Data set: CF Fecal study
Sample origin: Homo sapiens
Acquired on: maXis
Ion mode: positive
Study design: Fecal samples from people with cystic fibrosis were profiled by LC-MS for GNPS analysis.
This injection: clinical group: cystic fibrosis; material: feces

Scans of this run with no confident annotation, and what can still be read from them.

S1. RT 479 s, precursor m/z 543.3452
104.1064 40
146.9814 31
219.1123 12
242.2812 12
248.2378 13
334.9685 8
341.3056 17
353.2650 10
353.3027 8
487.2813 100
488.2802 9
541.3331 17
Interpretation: Mass differences fit C4H8 to 487.2813. Low-mass fragments fit 104.1064 C5H14NO+. Often a marker: 104.1064 (choline); isomers are possible.

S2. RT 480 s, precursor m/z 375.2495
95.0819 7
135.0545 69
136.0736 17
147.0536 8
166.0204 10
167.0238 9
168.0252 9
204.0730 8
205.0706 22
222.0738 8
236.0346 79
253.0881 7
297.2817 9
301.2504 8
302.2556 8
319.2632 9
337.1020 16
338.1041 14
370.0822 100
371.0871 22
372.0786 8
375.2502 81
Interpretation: Tentative composition C21H36NaO4+. A better scan would help confirm this. Some main peaks are unassigned, so the spectrum may be mixed.

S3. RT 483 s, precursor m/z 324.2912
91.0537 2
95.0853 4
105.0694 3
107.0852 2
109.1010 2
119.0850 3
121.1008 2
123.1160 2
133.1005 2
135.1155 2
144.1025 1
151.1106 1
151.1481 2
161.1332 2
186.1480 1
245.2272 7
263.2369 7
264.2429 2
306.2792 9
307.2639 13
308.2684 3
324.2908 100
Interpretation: Likely formula C20H37NO2 ([M+H]+, ion C20H38NO2+).
Assigned peaks: 91.0537: C7H7+; 95.0853: C7H11+; 105.0694: C8H9+; 107.0852: C8H11+; 109.1010: C8H13+; 119.0850: C9H11+; 121.1008: C9H13+; 123.1160: C9H15+; 133.1005: C10H13+ (C10H25NO2 lost); 144.1025: C7H14NO2+ (C13H24 lost); 151.1106: C10H15O+ (C10H23NO lost); 151.1481: C11H19+ (C9H19NO2 lost); 161.1332: C12H17+ (C8H21NO2 lost); 186.1480: C10H20NO2+ (C10H18 lost); 245.2272: C18H29+ (C2H9NO2 lost); 263.2369: C18H31O+ (C2H7NO lost); 306.2792: C20H36NO+ (H2O lost); 307.2639: C20H35O2+ (NH3 lost); 324.2908: C20H38NO2+ (precursor)

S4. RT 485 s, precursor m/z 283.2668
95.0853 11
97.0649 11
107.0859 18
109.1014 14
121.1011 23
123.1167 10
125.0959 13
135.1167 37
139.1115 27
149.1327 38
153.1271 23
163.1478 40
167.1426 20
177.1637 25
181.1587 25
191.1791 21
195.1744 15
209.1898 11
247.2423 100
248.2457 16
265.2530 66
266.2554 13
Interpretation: No confident match or formula.

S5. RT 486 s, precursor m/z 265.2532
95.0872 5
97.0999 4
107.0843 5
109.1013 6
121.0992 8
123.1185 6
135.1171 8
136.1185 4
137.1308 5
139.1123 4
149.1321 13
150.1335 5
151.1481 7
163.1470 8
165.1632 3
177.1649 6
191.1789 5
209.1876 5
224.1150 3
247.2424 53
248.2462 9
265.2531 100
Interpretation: Likely formula C18H32O ([M+H]+, ion C18H33O+).
Assigned peaks: 107.0843: C8H11+ (C10H22O lost); 109.1013: C8H13+ (C10H20O lost); 135.1171: C10H15+ (C8H18O lost); 139.1123: C9H15O+ (C9H18 lost); 149.1321: C11H17+ (C7H16O lost); 151.1481: C11H19+ (C7H14O lost); 163.1470: C12H19+ (C6H14O lost); 165.1632: C12H21+ (C6H12O lost); 191.1789: C14H23+ (C4H10O lost); 247.2424: C18H31+ (H2O lost)

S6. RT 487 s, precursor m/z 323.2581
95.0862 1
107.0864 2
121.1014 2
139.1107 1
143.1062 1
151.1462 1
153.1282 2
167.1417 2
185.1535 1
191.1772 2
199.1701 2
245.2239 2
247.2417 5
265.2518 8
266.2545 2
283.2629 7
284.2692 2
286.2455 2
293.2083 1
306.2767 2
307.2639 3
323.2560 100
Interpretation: Composition C20H35O3+; not identified further. A better scan would help confirm this.
Assigned peaks: 95.0862: C7H11+; 107.0864: C8H11+; 121.1014: C9H13+; 139.1107: C9H15O+ (C11H20O2 lost); 143.1062: C8H15O2+ (C12H20O lost); 153.1282: C10H17O+ (C10H18O2 lost); 185.1535: C11H21O2+ (C9H14O lost); 199.1701: C12H23O2+ (C8H12O lost); 247.2417: C18H31+ (C2H4O3 lost); 265.2518: C18H33O+ (C2H2O2 lost); 323.2560: C20H35O3+ (precursor)

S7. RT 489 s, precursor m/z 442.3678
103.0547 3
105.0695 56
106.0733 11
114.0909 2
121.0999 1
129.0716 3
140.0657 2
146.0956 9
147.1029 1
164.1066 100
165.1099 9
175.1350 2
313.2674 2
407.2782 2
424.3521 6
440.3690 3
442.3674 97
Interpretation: Formula candidates: C29H48NO2+ (57% of fragment height). Top candidate: [M+H]+ of C29H47NO2. Assuming C29H48NO2+: peaks explained: 164.1066 C10H14NO+, 146.0956 C10H12N+, 105.0695 C8H9+.

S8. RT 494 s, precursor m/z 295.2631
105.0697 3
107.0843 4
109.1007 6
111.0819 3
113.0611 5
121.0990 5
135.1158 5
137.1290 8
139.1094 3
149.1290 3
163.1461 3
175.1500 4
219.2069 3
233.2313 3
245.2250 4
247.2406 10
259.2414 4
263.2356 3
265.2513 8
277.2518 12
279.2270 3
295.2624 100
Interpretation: Tentatively the lipid FA 19:2 (C19H34O2, [M+H]+).

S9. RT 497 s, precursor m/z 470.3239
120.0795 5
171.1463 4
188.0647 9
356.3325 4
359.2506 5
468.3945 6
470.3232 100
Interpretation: Composition C27H45NNaO4+; not identified further. Another ion of the same compound would help confirm this.

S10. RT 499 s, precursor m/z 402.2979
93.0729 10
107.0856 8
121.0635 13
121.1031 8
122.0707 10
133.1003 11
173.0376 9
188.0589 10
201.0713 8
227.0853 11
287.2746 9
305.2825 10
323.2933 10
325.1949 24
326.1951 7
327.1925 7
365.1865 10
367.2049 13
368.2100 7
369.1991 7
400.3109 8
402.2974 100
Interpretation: Low-mass fragments fit 133.1003 C10H13+, 122.0707 C6H8N3+, 107.0856 C8H11+.

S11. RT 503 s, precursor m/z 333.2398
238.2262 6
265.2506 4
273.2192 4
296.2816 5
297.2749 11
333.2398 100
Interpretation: Tentative composition C19H34NaO3+.

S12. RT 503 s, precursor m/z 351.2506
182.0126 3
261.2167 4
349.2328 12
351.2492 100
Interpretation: Composition C19H36NaO4+; not identified further. Another ion of the same compound would help confirm this.

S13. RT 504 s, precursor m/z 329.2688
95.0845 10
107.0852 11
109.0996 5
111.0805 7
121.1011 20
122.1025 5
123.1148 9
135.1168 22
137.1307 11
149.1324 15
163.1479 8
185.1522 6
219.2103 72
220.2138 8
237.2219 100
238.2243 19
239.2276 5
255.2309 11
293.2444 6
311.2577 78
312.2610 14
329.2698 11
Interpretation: Probably MG 16:1, C19H36O4, as [M+H]+.
Assigned peaks: 95.0845: C7H11+; 107.0852: C8H11+; 111.0805: C7H11O+; 121.1011: C9H13+; 135.1168: C10H15+ (C9H22O4 lost); 149.1324: C11H17+ (C8H20O4 lost); 163.1479: C12H19+ (C7H18O4 lost); 185.1522: C11H21O2+ (C8H16O2 lost); 219.2103: C16H27+ (C3H10O4 lost); 237.2219: C16H29O+ (C3H8O3 lost); 255.2309: C16H31O2+ (C3H6O2 lost); 311.2577: C19H35O3+ (H2O lost); 329.2698: C19H37O4+ (precursor)

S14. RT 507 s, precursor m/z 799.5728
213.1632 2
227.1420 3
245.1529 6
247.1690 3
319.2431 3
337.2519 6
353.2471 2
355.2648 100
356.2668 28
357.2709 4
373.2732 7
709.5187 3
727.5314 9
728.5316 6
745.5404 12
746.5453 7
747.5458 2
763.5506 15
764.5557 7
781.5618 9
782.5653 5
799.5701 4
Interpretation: Tentatively CC(CCC(=O)OC1CCC2(C)C(C1)CC(O)C1C2CC(O)C2(C)C(C(C)CCC(=O)O)CCC12)C1CCC2C3C(O)CC4CC(O)CCC4(C)C3CC(O)C12C or a related isomer (C48H78O9, [M+H]+).
Assigned peaks: 245.1529: C16H21O2+; 337.2519: C24H33O+; 355.2648: C24H35O2+; 373.2732: C24H37O3+; 727.5314: C48H71O5+ (H8O4 lost); 745.5404: C48H73O6+ (3 H2O lost); 763.5506: C48H75O7+ (2 H2O lost); 781.5618: C48H77O8+ (H2O lost); 799.5701: C48H79O9+ (precursor)
Candidates for C48H78O9 [M+H]+, with the chance of each: CC(CCC(=O)OC1CCC2(C)C(C1)CC(O)C1C2CC(O)C2(C)C(C(C)CCC(=O)O)CCC12)C1CCC2C3C(O)CC4CC(O)CCC4(C)C3CC(O)C12C: 0.35; CC(CCC(=O)OC(=O)CCC(C)C1CCC2C3C(O)CC4CC(O)CCC4(C)C3CC(O)C12C)C1CCC2C3C(O)CC4CC(O)CCC4(C)C3CC(O)C12C: 0.07; other: 0.58

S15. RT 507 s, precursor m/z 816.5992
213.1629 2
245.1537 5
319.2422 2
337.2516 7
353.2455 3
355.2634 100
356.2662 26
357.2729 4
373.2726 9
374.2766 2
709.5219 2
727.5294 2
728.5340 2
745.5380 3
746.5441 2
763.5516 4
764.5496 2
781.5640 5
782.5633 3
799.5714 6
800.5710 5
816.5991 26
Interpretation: Likely formula C48H78O9 ([M+NH4]+, ion C48H82NO9+).
Assigned peaks: 245.1537: C16H21O2+; 337.2516: C24H33O+; 355.2634: C24H35O2+; 373.2726: C24H37O3+; 781.5640: C48H77O8+ (H2O + NH3 lost); 799.5714: C48H79O9+ (NH3 lost); 800.5710: C47H78NO9+ (CH4 lost); 816.5991: C48H82NO9+ (precursor)
Candidates for C48H78O9 [M+NH4]+, with the chance of each: CC(CCC(=O)OC1CCC2(C)C(C1)CC(O)C1C2CC(O)C2(C)C(C(C)CCC(=O)O)CCC12)C1CCC2C3C(O)CC4CC(O)CCC4(C)C3CC(O)C12C: 0.38; CC(CCC(=O)OC(=O)CCC(C)C1CCC2C3C(O)CC4CC(O)CCC4(C)C3CC(O)C12C)C1CCC2C3C(O)CC4CC(O)CCC4(C)C3CC(O)C12C: 0.09; CC(CCC(=O)O)C1CCC2C3C(O)CC4CCCC(C5CC(O)CC6CC(O)C7C8CCC(C(C)CCC(=O)O)C8(C)C(O)CC7C65C)C4(C)C3CC(O)C12C: 0.06; other: 0.47
